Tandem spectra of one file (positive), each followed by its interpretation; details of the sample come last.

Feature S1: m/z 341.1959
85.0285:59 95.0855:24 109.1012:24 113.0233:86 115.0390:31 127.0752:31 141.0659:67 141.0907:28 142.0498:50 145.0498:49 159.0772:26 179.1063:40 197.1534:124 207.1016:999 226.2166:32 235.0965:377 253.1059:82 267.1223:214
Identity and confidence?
Ion C18H29O6+, likely [M+H]+ of C18H28O6; structure open. tR 9.9 min.
Peak formulas, by exact mass: 85.0285: C4H5O2+; 113.0233: C5H5O3+; 145.0498: C6H9O4+; 197.1534: C12H21O2+; 207.1016: C12H15O3+; 267.1223: C14H19O5+

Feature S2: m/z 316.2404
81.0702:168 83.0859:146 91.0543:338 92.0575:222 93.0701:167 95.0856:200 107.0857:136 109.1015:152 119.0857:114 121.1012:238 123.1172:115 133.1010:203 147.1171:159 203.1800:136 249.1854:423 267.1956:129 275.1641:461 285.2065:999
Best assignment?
Fragments with one fitting formula: 147.1171 C11H15+, 123.1172 C9H15+, 121.1012 C9H13+, 119.0857 C9H11+, 109.1015 C8H13+, 107.0857 C8H11+, 95.0856 C7H11+, 93.0701 C7H9+, 91.0543 C7H7+, 83.0859 C6H11+, 81.0702 C6H9+. Commonly read as 91.0543 (benzyl or tropylium), though other structures fit. tR 10.5 min.

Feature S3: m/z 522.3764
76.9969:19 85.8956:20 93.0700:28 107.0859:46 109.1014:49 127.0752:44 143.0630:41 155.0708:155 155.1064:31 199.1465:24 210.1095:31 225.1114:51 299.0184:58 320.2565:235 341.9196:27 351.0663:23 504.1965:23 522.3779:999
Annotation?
Fragments with one fitting formula: 155.1064 C9H15O2+, 155.0708 C8H11O3+, 127.0752 C7H11O2+, 109.1014 C8H13+, 107.0859 C8H11+, 93.0700 C7H9+. tR 10.8 min.

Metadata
Source given for the study: environmental samples
Instrument: Q Exactive
This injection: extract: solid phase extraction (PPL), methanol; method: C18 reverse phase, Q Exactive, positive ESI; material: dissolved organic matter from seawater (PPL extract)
Study: Lab ETNP 2017 and 2018
